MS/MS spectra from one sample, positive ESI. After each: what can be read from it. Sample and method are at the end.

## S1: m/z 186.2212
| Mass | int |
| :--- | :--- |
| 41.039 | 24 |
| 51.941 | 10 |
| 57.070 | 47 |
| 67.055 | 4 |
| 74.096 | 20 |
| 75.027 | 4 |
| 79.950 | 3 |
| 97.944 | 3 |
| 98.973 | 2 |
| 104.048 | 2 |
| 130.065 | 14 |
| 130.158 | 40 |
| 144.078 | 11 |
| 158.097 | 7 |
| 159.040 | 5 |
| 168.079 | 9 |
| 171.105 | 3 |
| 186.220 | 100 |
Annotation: Best ion formula, uncertain: C12H28N+. The call may need more than this one scan. Confidence 0.79.
Assigned peaks: 186.220 C12H28N+ precursor; 130.158 C8H20N+ loss of C4H8; 74.096 C4H12N+; 57.070 C4H9+; 41.039 C3H5+

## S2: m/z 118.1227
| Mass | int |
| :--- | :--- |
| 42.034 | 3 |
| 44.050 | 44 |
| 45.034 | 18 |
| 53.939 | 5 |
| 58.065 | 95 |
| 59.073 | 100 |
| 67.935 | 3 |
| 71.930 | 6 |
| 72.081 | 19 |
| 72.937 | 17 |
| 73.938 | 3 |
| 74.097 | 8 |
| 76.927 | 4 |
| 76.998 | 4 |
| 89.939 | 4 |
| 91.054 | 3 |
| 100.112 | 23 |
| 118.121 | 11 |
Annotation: [M+H]+ of C6H15NO, probably N,N-Diethylethanolamine, CCN(CC)CCO. Confidence 0.79.
Assigned peaks: 118.121 C6H16NO+ precursor; 100.112 C6H14N+ loss of H2O; 74.097 C4H12N+ loss of C2H4O; 72.081 C4H10N+ loss of C2H6O; 58.065 C3H8N+ loss of C3H8O; 45.034 C2H5O+ loss of C4H11N; 44.050 C2H6N+ loss of C4H10O
Ranked candidates for C6H15NO [M+H]+: N,N-Diethylethanolamine, CCN(CC)CCO 79%; not listed 21%

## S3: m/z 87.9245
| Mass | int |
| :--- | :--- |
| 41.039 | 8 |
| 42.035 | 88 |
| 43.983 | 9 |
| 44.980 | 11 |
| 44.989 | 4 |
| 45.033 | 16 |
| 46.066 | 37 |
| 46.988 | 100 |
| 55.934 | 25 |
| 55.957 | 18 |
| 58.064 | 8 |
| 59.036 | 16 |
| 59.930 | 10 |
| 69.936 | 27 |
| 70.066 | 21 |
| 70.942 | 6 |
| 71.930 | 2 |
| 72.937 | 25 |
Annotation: Mass differences fit CO to 59.930.

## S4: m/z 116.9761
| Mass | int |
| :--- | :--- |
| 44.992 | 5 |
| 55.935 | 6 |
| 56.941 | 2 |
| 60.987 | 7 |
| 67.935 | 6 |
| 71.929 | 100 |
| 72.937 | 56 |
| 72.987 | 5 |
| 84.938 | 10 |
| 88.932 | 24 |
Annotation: Reads as inorganic or metal-containing ion. Confidence 0.80.

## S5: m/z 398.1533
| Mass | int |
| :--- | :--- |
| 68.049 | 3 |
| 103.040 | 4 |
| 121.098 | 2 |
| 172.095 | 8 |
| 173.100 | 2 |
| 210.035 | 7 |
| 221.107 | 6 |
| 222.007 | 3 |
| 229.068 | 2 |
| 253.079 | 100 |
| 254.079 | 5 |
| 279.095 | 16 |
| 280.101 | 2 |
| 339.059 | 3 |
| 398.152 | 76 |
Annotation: [M+H]+ of C21H23N3O3S, probably O=C(O)COCCN1CCN(C2=Nc3ccccc3Sc3ccccc32)CC1. Confidence 0.73.
Assigned peaks: 398.152 C21H24N3O3S+ precursor; 279.095 C17H15N2S+; 253.079 C15H13N2S+; 221.107 C15H13N2+
Ranked candidates for C21H23N3O3S [M+H]+: O=C(O)COCCN1CCN(C2=Nc3ccccc3Sc3ccccc32)CC1 73%; not listed 27%

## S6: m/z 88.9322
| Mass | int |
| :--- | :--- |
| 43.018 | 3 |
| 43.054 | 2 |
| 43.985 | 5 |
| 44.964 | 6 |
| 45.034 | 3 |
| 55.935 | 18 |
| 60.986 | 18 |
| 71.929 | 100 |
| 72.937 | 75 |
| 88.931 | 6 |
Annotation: Reads as inorganic or metal-containing ion. Confidence 0.80.

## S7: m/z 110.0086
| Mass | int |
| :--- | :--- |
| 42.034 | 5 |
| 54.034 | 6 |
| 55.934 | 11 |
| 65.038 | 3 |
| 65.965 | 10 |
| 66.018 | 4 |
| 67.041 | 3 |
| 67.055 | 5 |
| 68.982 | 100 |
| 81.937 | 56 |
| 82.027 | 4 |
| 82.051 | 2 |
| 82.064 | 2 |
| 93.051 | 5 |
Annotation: Reads as inorganic or metal-containing ion. Confidence 0.80.

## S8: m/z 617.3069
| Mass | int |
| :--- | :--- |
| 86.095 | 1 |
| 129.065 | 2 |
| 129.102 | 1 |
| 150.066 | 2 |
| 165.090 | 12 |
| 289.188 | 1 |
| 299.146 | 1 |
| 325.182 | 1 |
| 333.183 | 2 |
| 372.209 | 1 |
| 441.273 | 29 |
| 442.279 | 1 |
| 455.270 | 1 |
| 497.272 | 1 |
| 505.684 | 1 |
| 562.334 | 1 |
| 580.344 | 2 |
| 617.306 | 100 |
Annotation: Best ion formula, uncertain: C32H45N2O10+. Confidence 0.58.
Assigned peaks: 617.306 C32H45N2O10+ precursor; 441.273 C26H37N2O4+; 333.183 C23H25O2+; 165.090 C10H13O2+; 129.102 C6H13N2O+
Ranked candidates for C32H44N2O10 [M+H]+: COc1ccc(CCN(CCCC(C#N)(c2ccc(OC)c(OC)c2)C(C)C)C2OC(C(=O)O)C(O)C(O)C2O)cc1OC 39%; not listed 61%

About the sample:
Source: Homo sapiens
Acquired on: 6545 Q-TOF LC/MS
Title: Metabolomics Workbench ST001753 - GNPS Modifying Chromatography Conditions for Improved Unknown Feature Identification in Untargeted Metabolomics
Tags: GNPS
